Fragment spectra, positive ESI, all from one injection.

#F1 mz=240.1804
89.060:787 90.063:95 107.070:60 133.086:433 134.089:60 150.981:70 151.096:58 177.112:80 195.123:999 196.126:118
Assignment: Likely 3,6,9,12-Tetraoxatetradecan-1-ol, CCOCCOCCOCCOCCO (C10H22O5, [M+NH4]+). Class: Organooxygen compounds. tR 0.7 min.
Ranked candidates for C10H22O5 [M+NH4]+: 3,6,9,12-Tetraoxatetradecan-1-ol, CCOCCOCCOCCOCCO: 0.72 | not listed: 0.28
Peak assignments: m/z 195.123 C8H19O5+ (C2H7N lost) | m/z 177.112 C8H17O4+ (C2H9NO lost) | m/z 151.096 C6H15O4+ (*OCCOCCOCCO) | m/z 107.070 C4H11O3+ (*OCCOCCO) | m/z 89.060 C4H9O2+ (C6H17NO3 lost)

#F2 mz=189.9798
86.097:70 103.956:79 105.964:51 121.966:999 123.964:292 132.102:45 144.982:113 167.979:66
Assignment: Likely inorganic or metal-containing ion. tR 0.7 min.

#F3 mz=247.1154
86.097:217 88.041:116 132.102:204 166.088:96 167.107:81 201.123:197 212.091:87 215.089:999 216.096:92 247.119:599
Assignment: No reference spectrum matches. Formula: undetermined. Precursor loses CH4O to 215.089. Fragments with one fitting formula: 86.097 C5H12N+. Possible markers: 86.097 (leucine or isoleucine immonium). tR 0.7 min.

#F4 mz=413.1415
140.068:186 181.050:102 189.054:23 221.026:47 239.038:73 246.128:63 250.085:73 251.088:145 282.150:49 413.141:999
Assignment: Ion formula C17H26NaO10+; adduct and structure open. A better scan would help confirm this. tR 0.8 min.

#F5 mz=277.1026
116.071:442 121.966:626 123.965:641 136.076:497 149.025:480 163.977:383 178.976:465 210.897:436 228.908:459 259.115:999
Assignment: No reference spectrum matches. Formula: undetermined. Fragments with one fitting formula: 116.071 C5H10NO2+. tR 0.8 min.

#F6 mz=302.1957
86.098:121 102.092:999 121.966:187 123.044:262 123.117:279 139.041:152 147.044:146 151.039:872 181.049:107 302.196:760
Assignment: [M+H]+ of C15H27NO5; best candidate, uncertain: CC1(C)CC(OC(=O)CCC(=O)O)CC(C)(C)N1CCO. tR 0.8 min.
Ranked candidates for C15H27NO5 [M+H]+: CC1(C)CC(OC(=O)CCC(=O)O)CC(C)(C)N1CCO: 0.69 | not listed: 0.31
Peak assignments: m/z 302.196 C15H28NO5+ precursor | m/z 151.039 C8H7O3+ (C7H21NO2 lost) | m/z 147.044 C9H7O2+ (C6H21NO3 lost) | m/z 123.117 C9H15+ (C6H13NO5 lost) | m/z 123.044 C7H7O2+ (C8H21NO3 lost) | m/z 102.092 C5H12NO+

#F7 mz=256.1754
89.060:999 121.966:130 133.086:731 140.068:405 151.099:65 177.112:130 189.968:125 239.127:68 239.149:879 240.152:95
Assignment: Likely pentaethylene glycol, OCCOCCOCCOCCOCCO (C10H22O6, [M+NH4]+). Class: Organooxygen compounds. tR 0.8 min.
Ranked candidates for C10H22O6 [M+NH4]+: pentaethylene glycol, OCCOCCOCCOCCOCCO: 0.80 | not listed: 0.20
Peak assignments: m/z 239.149 C10H23O6+ (NH3 lost) | m/z 177.112 C8H17O4+ (*CCOCCOCCOCCO) | m/z 133.086 C6H13O3+ (*CCOCCOCCO) | m/z 89.060 C4H9O2+ (*CCOCCO)

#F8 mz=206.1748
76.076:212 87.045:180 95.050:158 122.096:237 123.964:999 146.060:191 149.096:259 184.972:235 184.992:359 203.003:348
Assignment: Tentative composition C10H24NO3+. Much of the strong signal is not assigned to this ion. tR 0.8 min.

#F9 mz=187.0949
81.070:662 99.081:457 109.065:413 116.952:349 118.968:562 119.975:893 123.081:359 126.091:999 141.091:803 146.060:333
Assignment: C9H15O4+; most likely C9H14O4 as [M+H]+. No structure assigned. Much of the strong signal is not assigned to this ion. tR 0.9 min.

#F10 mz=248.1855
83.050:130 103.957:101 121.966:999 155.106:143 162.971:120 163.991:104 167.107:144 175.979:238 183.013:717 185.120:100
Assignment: Tentative composition C12H26NO4+. A better scan would help confirm this. Much of the strong signal is not assigned to this ion. tR 0.9 min.

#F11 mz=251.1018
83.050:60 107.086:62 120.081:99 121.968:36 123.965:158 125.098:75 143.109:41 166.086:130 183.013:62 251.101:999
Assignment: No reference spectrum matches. Formula: undetermined. Fragments with one fitting formula: 120.081 C8H10N+, 107.086 C8H11+, 83.050 C5H7O+. Possible markers: 120.081 (phenylalanine immonium). tR 0.9 min.

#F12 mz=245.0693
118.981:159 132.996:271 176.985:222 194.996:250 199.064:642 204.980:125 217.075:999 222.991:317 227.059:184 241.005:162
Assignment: Likely metal adduct ion. A better scan would help confirm this. tR 0.9 min.

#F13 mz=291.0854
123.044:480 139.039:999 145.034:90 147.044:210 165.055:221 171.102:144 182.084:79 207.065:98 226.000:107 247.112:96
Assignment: Likely epicatechin, Oc1cc(O)c2c(c1)OC(c1ccc(O)c(O)c1)C(O)C2 or a close isomer (C15H14O6, [M+H]+). Class: Flavonoids. tR 0.9 min.
Ranked candidates for C15H14O6 [M+H]+: epicatechin, Oc1cc(O)c2c(c1)OC(c1ccc(O)c(O)c1)C(O)C2: 0.49 | Oc1cc(O)c(CC2OC2c2ccc(O)c(O)c2)c(O)c1: 0.03 | not listed: 0.48
Peak assignments: m/z 207.065 C11H11O4+ (C4H4O2 lost) | m/z 165.055 C9H9O3+ (C6H6O3 lost) | m/z 147.044 C9H7O2+ (C6H8O4 lost) | m/z 139.039 C7H7O3+ (C8H8O3 lost) | m/z 123.044 C7H7O2+ (C8H8O4 lost)

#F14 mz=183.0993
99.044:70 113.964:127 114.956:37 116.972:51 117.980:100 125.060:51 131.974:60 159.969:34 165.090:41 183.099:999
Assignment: Ion formula C6H11N6O+; adduct and structure open. May be an in-source fragment. tR 0.9 min.

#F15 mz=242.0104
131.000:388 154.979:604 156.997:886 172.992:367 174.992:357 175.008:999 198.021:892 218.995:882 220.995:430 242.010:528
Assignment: Reads as iron adduct ion (FeC8H12NO4+). tR 0.9 min.

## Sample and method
Listed for the study as a whole: Homo sapiens, environmental samples
Acquired on: Orbitrap (Q-Exactive)
Study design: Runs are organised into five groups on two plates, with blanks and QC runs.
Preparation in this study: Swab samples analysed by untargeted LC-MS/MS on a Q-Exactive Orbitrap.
Material: swab
Accession: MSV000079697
